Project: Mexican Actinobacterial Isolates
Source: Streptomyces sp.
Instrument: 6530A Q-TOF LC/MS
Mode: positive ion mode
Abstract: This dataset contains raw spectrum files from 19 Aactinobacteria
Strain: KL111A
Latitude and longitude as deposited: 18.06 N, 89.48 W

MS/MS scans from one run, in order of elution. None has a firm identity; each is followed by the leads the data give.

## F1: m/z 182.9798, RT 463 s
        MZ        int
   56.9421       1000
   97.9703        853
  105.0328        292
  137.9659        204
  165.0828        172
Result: Reads as inorganic or metal-containing ion. This scan alone may not settle the call. Estimated probability 0.78.

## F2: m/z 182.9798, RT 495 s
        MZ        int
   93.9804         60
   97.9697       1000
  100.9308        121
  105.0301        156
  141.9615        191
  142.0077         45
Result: Reads as inorganic or metal-containing ion. This scan alone may not settle the call. Estimated probability 0.77.

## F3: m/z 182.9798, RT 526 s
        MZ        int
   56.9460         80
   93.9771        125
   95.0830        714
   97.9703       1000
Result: Reads as inorganic or metal-containing ion. This scan alone may not settle the call. Estimated probability 0.77.

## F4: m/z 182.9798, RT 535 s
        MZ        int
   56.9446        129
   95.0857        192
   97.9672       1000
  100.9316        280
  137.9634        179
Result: Reads as inorganic or metal-containing ion. This scan alone may not settle the call. Estimated probability 0.77.

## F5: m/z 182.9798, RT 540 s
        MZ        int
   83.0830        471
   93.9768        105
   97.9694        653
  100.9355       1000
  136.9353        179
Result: Reads as inorganic or metal-containing ion. This scan alone may not settle the call. Estimated probability 0.78.

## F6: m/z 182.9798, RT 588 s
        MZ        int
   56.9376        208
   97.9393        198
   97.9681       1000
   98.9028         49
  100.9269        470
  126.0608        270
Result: Reads as inorganic or metal-containing ion. Estimated probability 0.80.

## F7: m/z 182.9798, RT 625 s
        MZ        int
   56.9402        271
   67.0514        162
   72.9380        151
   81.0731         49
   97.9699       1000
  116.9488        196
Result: Reads as inorganic or metal-containing ion. This scan alone may not settle the call. Estimated probability 0.76.

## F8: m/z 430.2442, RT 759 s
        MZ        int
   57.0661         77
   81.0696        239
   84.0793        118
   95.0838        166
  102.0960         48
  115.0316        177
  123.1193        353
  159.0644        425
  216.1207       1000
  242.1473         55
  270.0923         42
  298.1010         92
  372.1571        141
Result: Likely COC(=O)CCC(=O)OCCN1C(C)(C)CC(OC(=O)CCC(=O)OC)CC1(C)C (C21H35NO8, [M+H]+). Estimated probability 0.73.
Peak assignments: 216.1207 = C10H18NO4+ | 159.0644 = C7H11O4+ from *CCOC(=O)CCC(=O)OC | 95.0838 = C7H11+ | 84.0793 = C5H10N+ tetrahydropyridinium (piperidine type) | 81.0696 = C6H9+
Structure candidates for C21H35NO8 [M+H]+, most likely first: 73% COC(=O)CCC(=O)OCCN1C(C)(C)CC(OC(=O)CCC(=O)OC)CC1(C)C | 27% none of these

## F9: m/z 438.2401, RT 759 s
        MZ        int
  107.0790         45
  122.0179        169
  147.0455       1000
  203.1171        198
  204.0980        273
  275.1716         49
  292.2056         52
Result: Likely Dicoumaroyl Spermidine, O=C(C=Cc1ccc(O)cc1)NCCCCNCCCNC(=O)C=Cc1ccc(O)cc1 (C25H31N3O4, [M+H]+). Estimated probability 0.74.
Peak assignments: 292.2056 = C21H26N+ | 275.1716 = C16H23N2O2+ | 204.0980 = C7H14N3O4+ | 203.1171 = C12H15N2O+ | 147.0455 = C9H7O2+ coumaroyl acylium
Structure candidates for C25H31N3O4 [M+H]+, most likely first: 74% Dicoumaroyl Spermidine, O=C(C=Cc1ccc(O)cc1)NCCCCNCCCNC(=O)C=Cc1ccc(O)cc1 | 7% O=C1CC(c2ccc(O)cc2)NCCCN(C(=O)C=Cc2ccc(O)cc2)CCCCN1 | 19% none of these

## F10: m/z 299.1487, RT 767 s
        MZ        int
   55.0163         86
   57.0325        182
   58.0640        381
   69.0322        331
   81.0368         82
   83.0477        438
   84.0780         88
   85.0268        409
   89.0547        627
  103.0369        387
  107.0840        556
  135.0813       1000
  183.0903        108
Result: Tentative composition C15H23O6+. Estimated probability 0.85.
Peak assignments: 135.0813 = C9H11O+ | 107.0840 = C8H11+ | 103.0369 = C4H7O3+ | 85.0268 = C4H5O2+ | 83.0477 = C5H7O+ | 69.0322 = C4H5O+ | 57.0325 = C3H5O+ | 55.0163 = C3H3O+

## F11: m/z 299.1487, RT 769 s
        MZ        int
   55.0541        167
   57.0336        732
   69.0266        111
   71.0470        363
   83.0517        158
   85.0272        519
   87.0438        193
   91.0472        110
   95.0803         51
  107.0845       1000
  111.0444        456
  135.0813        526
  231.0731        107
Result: Tentative composition C15H23O6+. Estimated probability 0.61.
Peak assignments: 135.0813 = C9H11O+ | 111.0444 = C6H7O2+ | 107.0845 = C8H11+ | 87.0438 = C4H7O2+ | 85.0272 = C4H5O2+ | 71.0470 = C4H7O+ | 57.0336 = C3H5O+ | 55.0541 = C4H7+
Structure candidates for C15H22O6 [M+H]+, most likely first: 16% Pestarhamnose B, Cc1cc(OC2OC(C)C(O)C(O)C2O)c(C)c(O)c1C | 84% none of these

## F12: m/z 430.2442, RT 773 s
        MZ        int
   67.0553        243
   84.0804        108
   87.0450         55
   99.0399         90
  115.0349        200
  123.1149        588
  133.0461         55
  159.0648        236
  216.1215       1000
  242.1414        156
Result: Likely COC(=O)CCC(=O)OCCN1C(C)(C)CC(OC(=O)CCC(=O)OC)CC1(C)C (C21H35NO8, [M+H]+). Estimated probability 0.75.
Peak assignments: 216.1215 = C10H18NO4+ | 159.0648 = C7H11O4+ from *CCOC(=O)CCC(=O)OC | 123.1149 = C9H15+ | 87.0450 = C4H7O2+ from *CCC(=O)OC | 84.0804 = C5H10N+ tetrahydropyridinium (piperidine type) | 67.0553 = C5H7+
Structure candidates for C21H35NO8 [M+H]+, most likely first: 75% COC(=O)CCC(=O)OCCN1C(C)(C)CC(OC(=O)CCC(=O)OC)CC1(C)C | 25% none of these

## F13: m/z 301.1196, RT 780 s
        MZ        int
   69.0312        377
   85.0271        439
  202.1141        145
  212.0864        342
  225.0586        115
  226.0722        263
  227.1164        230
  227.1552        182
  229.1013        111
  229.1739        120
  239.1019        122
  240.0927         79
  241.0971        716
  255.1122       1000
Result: Tentative composition C16H17N2O4+. Estimated probability 0.78.
Peak assignments: 255.1122 = C15H15N2O2+ loss of CH2O2 | 241.0971 = C14H13N2O2+ loss of C2H4O2 | 227.1164 = C14H15N2O+ loss of C2H2O3 | 85.0271 = C4H5O2+

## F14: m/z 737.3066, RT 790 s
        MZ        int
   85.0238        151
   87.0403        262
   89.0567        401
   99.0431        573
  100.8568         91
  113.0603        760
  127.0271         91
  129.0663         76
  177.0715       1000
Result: Likely COC1C(CO)OC(OCC2OC(OC3C(CO)OC(C)C(O)C3O)C(O)C(O)C2OC2OC(CO)C(OC)C(O)C2OCCO)C(O)C1O or a close isomer (C29H52O21, [M+H]+). Estimated probability 0.70.
Peak assignments: 177.0715 = C14H9+ | 113.0603 = C6H9O2+ | 99.0431 = C5H7O2+
Structure candidates for C29H52O21 [M+H]+, most likely first: 70% COC1C(CO)OC(OCC2OC(OC3C(CO)OC(C)C(O)C3O)C(O)C(O)C2OC2OC(CO)C(OC)C(O)C2OCCO)C(O)C1O | 30% none of these

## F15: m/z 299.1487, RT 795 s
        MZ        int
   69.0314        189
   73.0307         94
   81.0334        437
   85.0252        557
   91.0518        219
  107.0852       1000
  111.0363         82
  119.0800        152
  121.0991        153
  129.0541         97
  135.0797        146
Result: Ion C15H23O6+, likely [M+H]+ of C15H22O6; structure open. This scan alone may not settle the call. Estimated probability 0.83.
Peak assignments: 135.0797 = C9H11O+ | 129.0541 = C6H9O3+ | 121.0991 = C9H13+ | 107.0852 = C8H11+ | 81.0334 = C5H5O+ | 69.0314 = C4H5O+
Structure candidates for C15H22O6 [M+H]+, most likely first: 15% Cc1ccc(C2OC(CO)C(O)C(C(O)CO)O2)cc1C | 3% Cc1ccc(C2OCC(O)C(C(O)C(O)CO)O2)cc1C | 82% none of these

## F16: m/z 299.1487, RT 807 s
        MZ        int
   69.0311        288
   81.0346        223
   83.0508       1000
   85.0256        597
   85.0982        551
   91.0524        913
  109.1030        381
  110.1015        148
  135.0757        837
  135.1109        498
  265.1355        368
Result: Composition C15H23O6+; not identified further. This scan alone may not settle the call. Much of the strong signal is not assigned to this ion.

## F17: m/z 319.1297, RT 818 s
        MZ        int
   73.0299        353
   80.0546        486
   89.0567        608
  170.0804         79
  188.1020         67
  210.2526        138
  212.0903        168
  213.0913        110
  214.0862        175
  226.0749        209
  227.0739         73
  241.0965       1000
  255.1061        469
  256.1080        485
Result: Composition C16H19N2O5+; not identified further. This scan alone may not settle the call.

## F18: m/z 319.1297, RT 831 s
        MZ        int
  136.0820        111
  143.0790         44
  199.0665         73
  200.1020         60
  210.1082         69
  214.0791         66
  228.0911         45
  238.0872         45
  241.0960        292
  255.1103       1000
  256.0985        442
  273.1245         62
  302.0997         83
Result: Tentative composition C16H19N2O5+. Estimated probability 0.72.
Peak assignments: 302.0997 = C16H16NO5+ loss of NH3 | 273.1245 = C15H17N2O3+ loss of CH2O2 | 256.0985 = C15H14NO3+ loss of CH5NO2 | 255.1103 = C15H15N2O2+ loss of CH2O2 + H2O | 241.0960 = C14H13N2O2+ loss of C2H6O3 | 238.0872 = C15H12NO2+ loss of CH7NO3

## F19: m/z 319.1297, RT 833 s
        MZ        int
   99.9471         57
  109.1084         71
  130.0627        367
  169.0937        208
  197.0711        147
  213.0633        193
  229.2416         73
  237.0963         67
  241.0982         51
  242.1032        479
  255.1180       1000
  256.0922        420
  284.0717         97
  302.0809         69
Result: Tentative composition C16H19N2O5+. This scan alone may not settle the call. Much of the strong signal is not assigned to this ion.

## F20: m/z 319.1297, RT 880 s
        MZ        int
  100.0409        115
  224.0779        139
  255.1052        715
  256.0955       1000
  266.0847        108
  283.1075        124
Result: Mass differences fit 2 H2O to 283.1075. Fragments with one fitting formula: 100.0409 C4H6NO2+.

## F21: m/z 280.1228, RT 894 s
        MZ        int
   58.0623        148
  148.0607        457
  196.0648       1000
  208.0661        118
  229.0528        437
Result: Ion C12H18N5OS+, likely [M+H]+ of C12H17N5OS; structure open. This scan alone may not settle the call. Estimated probability 0.87.
Peak assignments: 196.0648 = C7H10N5S+ loss of C5H8O | 148.0607 = C6H6N5+
Structure candidates for C12H17N5OS [M+H]+, most likely first: 15% CSc1nc(NCC=C(C)CO)c2c(ncn2C)n1 | 5% CSc1nc(NCC=C(C)CO)c2ncn(C)c2n1 (in silico) | 4% CSc1nc(N(C)CC=C(C)CO)c2[nH]cnc2n1 (in silico) | 76% none of these

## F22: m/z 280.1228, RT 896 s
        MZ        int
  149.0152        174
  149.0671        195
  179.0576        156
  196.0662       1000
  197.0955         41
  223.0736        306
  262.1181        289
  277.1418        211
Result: Ion C12H18N5OS+, likely [M+H]+ of C12H17N5OS; structure open. This scan alone may not settle the call. Estimated probability 0.89.
Peak assignments: 149.0152 = C7H5N2S+
Structure candidates for C12H17N5OS [M+H]+, most likely first: 15% CSc1nc(NCC=C(C)CO)c2c(ncn2C)n1 | 5% CSc1nc(NCC=C(C)CO)c2ncn(C)c2n1 (in silico) | 4% CSc1nc(N(C)CC=C(C)CO)c2[nH]cnc2n1 (in silico) | 76% none of these

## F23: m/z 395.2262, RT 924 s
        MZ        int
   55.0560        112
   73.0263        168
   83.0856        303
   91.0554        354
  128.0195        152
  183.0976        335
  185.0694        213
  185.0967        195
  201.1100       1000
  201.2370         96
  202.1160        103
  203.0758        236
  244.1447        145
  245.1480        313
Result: Fragments with one fitting formula: 83.0856 C6H11+, 73.0263 C3H5O2+, 55.0560 C4H7+.

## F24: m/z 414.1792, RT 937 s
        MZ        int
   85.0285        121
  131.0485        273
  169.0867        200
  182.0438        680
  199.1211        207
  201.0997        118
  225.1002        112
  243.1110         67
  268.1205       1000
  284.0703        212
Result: Mass differences fit C6H10O4 to 268.1205.

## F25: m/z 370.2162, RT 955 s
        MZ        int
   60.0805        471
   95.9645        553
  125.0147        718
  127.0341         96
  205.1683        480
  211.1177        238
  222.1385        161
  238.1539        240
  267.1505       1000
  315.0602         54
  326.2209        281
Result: Fragments with one fitting formula: 60.0805 C3H10N+. Tentative formulas, best first: C18H32N3O3S+ 0.14.

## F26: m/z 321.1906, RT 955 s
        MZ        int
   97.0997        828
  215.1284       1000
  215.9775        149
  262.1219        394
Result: Ion C15H29O7+, likely [M+H]+ of C15H28O7; structure open. This scan alone may not settle the call. Estimated probability 0.92.
Peak assignments: 215.1284 = C11H19O4+ | 97.0997 = C7H13+
Structure candidates for C15H28O7 [M+H]+, most likely first: 11% O=C(O)CCCCCCCC(=O)OCCOCCOCCO (in silico) | 7% O=C(CCCCCCCC(=O)OCCOCCO)OCCO (in silico) | 82% none of these

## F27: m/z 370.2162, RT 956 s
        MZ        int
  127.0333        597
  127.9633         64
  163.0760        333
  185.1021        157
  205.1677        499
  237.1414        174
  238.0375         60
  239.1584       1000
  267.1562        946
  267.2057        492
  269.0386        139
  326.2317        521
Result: Tentative formulas, best first: C18H32N3O3S+ 0.11.

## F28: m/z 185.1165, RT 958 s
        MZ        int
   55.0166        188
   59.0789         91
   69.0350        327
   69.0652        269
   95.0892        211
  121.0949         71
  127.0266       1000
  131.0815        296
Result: Tentative composition C10H17O3+. This scan alone may not settle the call. Much of the strong signal is not assigned to this ion.

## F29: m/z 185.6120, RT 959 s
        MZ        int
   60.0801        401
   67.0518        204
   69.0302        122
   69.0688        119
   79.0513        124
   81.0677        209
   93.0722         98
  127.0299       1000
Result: No annotation.
